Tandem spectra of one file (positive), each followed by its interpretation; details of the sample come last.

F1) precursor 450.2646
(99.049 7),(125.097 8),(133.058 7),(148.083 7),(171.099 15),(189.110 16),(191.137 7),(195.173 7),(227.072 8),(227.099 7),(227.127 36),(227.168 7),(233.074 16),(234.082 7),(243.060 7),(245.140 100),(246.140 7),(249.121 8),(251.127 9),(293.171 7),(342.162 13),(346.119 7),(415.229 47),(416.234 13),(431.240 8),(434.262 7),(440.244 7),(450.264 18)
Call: Ion formula probably C21H40NO9+. Retention 4.3 min.

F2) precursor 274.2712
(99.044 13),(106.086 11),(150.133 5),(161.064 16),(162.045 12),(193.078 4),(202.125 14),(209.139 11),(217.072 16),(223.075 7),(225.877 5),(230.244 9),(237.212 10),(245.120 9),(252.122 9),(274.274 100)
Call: Ion formula probably C16H36NO2+. A better scan would help confirm this. Retention 4.7 min.

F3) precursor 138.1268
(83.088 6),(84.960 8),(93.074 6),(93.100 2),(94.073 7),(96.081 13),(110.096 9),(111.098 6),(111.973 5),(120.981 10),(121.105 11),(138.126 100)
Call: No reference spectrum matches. Formula: undetermined. Neutral losses: C2H4 to 110.096. By mass alone: 96.081 C6H10N+. Retention 4.7 min.

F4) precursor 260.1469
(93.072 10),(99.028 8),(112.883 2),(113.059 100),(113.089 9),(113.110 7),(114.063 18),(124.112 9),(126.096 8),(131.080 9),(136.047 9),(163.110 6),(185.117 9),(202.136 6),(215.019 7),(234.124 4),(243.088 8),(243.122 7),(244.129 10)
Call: Ion formula probably C12H22NO5+. A better scan would help confirm this. Retention 4.6 min.

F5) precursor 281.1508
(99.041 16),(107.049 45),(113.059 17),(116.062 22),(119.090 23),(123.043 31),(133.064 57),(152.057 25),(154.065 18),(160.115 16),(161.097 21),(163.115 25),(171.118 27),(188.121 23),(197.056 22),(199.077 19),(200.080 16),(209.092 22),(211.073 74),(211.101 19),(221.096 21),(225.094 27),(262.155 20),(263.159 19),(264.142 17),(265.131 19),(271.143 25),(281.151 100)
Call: Ion formula probably C19H21O2+. A better scan would help confirm this. Retention 4.6 min.

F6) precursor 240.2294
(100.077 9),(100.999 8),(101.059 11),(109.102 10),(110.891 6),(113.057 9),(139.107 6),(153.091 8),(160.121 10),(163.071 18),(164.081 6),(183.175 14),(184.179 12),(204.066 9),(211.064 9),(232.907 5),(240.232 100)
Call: Ion formula probably C15H30NO+. A better scan would help confirm this. Retention 4.6 min.

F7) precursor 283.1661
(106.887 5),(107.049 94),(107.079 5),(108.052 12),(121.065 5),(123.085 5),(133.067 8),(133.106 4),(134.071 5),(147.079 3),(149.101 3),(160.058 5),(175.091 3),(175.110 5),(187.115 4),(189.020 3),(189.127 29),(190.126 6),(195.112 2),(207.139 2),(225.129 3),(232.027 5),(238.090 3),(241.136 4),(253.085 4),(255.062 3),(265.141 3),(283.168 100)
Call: Ion formula C19H23O2+; adduct and structure open. A better scan would help confirm this. Retention 4.3 min.

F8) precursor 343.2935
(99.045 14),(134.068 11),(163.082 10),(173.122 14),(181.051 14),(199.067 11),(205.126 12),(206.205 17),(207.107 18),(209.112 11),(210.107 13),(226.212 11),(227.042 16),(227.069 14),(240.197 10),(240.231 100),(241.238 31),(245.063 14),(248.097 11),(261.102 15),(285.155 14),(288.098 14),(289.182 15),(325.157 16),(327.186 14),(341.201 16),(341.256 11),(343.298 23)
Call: Assigned ions: 240.231 C15H30NO+, 240.197 C14H26NO2+, 99.045 C5H7O2+. Ion formula probably C19H39N2O3+. Much of the strong signal is not assigned to this ion. Retention 4.7 min.

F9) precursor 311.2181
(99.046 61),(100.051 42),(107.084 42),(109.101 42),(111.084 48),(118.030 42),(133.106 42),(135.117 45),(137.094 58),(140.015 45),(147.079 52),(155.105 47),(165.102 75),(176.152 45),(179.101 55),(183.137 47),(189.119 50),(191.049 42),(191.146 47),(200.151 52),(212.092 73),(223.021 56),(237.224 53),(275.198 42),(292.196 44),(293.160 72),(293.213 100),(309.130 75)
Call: Ion formula probably C18H31O4+. A better scan would help confirm this. Much of the strong signal is not assigned to this ion. Retention 4.5 min.

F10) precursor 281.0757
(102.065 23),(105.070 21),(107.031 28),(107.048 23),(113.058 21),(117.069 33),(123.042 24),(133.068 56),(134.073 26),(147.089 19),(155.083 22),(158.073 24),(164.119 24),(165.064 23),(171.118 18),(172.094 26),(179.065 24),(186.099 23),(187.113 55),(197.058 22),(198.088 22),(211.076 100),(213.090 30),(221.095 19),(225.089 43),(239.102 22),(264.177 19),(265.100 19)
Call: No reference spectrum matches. Formula: undetermined. By mass alone: 102.065 C3H8N3O+. Retention 4.5 min.

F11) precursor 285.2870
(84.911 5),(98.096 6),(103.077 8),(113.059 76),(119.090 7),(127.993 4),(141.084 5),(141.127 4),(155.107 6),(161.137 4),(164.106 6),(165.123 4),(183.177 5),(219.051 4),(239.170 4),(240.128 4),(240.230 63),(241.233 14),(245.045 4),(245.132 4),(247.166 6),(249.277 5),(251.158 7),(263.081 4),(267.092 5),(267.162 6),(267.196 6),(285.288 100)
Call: Ion formula probably C17H37N2O+. A better scan would help confirm this. Retention 4.7 min.

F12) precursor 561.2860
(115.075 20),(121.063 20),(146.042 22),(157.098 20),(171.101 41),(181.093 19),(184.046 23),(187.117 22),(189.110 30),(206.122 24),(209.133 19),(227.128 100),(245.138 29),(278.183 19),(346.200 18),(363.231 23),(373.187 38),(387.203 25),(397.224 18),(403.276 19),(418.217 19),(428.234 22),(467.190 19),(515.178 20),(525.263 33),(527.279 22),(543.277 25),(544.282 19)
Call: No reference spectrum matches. Formula: undetermined. Neutral losses: H2O to 543.277, 2 H2O to 525.263. Retention 4.7 min.

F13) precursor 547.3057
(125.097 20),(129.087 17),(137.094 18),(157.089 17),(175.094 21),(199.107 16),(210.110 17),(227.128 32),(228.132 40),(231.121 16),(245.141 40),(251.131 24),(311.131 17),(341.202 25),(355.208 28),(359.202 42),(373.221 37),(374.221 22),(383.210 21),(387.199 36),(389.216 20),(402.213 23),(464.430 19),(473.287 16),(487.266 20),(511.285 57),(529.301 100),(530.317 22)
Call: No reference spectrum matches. Formula: undetermined. Neutral losses: 2 H2O to 511.285. Retention 4.8 min.

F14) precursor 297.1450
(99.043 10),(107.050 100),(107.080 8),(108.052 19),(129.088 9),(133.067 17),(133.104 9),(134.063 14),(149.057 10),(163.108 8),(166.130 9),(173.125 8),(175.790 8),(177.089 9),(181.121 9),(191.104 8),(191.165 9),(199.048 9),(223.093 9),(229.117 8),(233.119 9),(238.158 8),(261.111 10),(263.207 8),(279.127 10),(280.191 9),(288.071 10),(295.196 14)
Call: Likely formula C19H20O3 ([M+H]+, ion C19H21O3+). A better scan would help confirm this. Retention 4.4 min.
Candidates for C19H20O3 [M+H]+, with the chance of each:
  Platyphyllenone, O=C(C=CCCc1ccc(O)cc1)CCc1ccc(O)cc1: 0.12
  other: 0.88

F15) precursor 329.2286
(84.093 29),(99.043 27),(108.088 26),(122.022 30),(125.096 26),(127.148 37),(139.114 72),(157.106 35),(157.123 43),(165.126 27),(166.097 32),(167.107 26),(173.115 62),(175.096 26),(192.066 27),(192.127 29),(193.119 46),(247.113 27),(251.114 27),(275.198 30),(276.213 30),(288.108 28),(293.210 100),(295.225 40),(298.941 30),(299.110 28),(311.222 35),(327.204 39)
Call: Ion formula probably C18H33O5+. A better scan would help confirm this. Much of the strong signal is not assigned to this ion. Retention 4.4 min.

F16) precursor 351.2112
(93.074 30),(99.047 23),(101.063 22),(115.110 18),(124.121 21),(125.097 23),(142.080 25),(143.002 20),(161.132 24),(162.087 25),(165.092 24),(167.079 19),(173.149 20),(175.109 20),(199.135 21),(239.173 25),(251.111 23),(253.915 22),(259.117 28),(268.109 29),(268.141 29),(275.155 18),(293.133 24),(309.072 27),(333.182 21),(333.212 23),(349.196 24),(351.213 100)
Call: Ion formula probably C18H32NaO5+. Another ion of the same compound would help confirm this. Retention 4.4 min.

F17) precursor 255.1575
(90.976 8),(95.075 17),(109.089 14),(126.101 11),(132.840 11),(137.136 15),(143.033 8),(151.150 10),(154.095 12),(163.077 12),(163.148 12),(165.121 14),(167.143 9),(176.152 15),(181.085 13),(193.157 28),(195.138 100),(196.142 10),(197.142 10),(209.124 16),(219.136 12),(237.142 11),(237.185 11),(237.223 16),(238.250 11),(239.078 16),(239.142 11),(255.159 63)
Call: Ion formula probably C14H23O4+. A better scan would help confirm this. Retention 4.5 min.

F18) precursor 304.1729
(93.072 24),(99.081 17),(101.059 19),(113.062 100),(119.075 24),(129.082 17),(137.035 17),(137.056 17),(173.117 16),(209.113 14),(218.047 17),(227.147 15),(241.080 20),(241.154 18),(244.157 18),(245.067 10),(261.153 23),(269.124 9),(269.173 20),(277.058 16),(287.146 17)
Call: Ion formula probably C14H26NO6+. A better scan would help confirm this. Much of the strong signal is not assigned to this ion. Retention 4.5 min.

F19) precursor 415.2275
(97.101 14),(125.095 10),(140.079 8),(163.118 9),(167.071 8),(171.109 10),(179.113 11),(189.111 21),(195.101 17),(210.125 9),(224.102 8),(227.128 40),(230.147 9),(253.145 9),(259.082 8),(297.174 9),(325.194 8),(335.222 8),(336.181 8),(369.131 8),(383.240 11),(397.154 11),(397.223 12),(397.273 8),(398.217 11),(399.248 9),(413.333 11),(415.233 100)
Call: Ion formula C21H35O8+; adduct and structure open. Possibly formed in the source. Retention 4.3 min.

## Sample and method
Source: Homo sapiens
Mass spectrometer: maXis
Study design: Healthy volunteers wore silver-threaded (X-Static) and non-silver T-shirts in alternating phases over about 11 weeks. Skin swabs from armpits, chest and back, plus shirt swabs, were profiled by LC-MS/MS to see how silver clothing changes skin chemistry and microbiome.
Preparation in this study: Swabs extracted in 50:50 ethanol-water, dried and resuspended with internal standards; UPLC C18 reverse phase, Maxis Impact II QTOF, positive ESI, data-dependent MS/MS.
Clinical group: healthy
Time: Week 3
Material: skin swab, lower back
Method: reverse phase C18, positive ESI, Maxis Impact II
Data set: Lululemon clothes study
Tags: clothes, beauty
MassIVE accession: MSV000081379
